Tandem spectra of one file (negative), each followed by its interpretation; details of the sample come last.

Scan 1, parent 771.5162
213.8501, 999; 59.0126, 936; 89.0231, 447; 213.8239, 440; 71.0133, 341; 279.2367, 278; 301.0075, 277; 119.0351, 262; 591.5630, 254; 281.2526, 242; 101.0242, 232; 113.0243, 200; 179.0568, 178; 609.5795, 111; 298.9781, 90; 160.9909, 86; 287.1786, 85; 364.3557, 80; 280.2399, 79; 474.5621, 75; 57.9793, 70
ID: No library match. Formula: undetermined. The spectrum may be mixed. Retention 553 s. Energy setting: 40.

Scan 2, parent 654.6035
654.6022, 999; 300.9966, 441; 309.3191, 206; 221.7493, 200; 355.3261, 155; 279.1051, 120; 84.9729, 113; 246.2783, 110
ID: Tentative composition C40H80NO5-. Retention 553 s. Energy setting: 40.

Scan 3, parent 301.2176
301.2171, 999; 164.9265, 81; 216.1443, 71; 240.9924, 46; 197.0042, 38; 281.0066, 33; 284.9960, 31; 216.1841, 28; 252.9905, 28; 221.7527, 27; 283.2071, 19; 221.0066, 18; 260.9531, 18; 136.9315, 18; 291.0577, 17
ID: Tentative composition C20H29O2-. Retention 557 s. Energy setting: 40.

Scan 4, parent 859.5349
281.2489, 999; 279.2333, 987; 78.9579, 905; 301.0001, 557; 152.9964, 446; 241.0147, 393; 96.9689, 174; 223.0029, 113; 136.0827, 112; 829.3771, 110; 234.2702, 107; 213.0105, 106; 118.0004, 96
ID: Composition C45H80O13P-; not identified further. This scan alone may not settle the call. Retention 563 s. Energy setting: 40.

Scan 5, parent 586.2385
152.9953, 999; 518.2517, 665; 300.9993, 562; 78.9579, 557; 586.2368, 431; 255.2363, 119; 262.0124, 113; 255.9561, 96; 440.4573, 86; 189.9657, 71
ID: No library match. Tentative formulas, best first: C22H41N3O13P- (score 0.11, explains 72%). Retention 564 s. Energy setting: 40.

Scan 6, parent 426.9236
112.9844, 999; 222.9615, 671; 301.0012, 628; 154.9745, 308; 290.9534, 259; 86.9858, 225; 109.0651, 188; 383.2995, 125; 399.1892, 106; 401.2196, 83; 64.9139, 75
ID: Likely inorganic or metal-containing ion. (p = 0.80) The spectrum may be mixed. Retention 564 s. Energy setting: 40.

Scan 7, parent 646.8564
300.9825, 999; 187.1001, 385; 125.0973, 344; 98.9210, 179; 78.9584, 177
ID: Likely inorganic or metal-containing ion. (p = 0.65). Retention 566 s. Energy setting: 40.

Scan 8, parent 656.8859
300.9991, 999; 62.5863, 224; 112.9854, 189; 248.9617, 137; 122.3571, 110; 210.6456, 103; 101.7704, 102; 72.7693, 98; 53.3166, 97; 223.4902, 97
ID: Likely inorganic or metal-containing ion. (p = 0.80). Retention 575 s. Energy setting: 40.

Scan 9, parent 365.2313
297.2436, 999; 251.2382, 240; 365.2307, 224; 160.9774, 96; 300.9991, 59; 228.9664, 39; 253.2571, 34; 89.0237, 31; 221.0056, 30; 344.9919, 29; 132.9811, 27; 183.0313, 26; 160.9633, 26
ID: Tentative composition C19H34NaO5-. This ion alone may not settle the call. Retention 581 s. Energy setting: 40.

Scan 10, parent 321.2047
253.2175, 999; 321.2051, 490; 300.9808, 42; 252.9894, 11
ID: Tentative composition C17H30NaO4-. This ion alone may not settle the call. Retention 581 s. Energy setting: 40.

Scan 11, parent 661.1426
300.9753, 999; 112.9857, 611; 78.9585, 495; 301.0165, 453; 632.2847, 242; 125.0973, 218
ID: Likely inorganic or metal-containing ion. (p = 0.65). Retention 583 s. Energy setting: 40.

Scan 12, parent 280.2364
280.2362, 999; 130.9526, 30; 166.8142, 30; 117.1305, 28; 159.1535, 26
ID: Tentative composition C18H31O2-. The selected precursor is its M+1 isotope peak. Retention 583 s. Energy setting: 40.

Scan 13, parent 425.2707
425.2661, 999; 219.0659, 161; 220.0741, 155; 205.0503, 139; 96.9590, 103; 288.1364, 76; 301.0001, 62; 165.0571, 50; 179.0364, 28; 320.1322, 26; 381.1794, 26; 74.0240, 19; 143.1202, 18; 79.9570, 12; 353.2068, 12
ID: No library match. Tentative formulas, best first: C28H33N4- (score 0.23, explains 52%). Retention 600 s. Energy setting: 40.

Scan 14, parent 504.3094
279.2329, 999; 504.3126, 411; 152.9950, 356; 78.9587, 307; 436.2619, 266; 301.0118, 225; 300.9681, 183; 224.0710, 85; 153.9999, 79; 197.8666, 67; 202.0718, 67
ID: Likely formula C25H48NO7P ([M-H]-, ion C25H47NO7P-). The spectrum may be mixed. Retention 612 s. Energy setting: 40.

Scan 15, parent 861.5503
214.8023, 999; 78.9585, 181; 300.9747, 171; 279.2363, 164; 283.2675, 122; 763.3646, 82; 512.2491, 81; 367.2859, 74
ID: Tentative composition C45H82O13P-. Much of the strong signal is not assigned to this ion. Retention 623 s. Energy setting: 40.

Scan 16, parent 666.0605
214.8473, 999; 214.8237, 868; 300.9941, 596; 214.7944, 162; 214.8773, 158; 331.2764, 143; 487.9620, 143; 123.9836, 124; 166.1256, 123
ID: Likely inorganic or metal-containing ion. (p = 0.65). Retention 627 s. Energy setting: 40.

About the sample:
Organism or sample type: Triticum aestivum
Mass spectrometer: Thermo Q Exactive HF-X Orbitrap
Material: grain
Method: negative polarity, C18
Strain: Zhoumai 22
Extract: 80% methanol
This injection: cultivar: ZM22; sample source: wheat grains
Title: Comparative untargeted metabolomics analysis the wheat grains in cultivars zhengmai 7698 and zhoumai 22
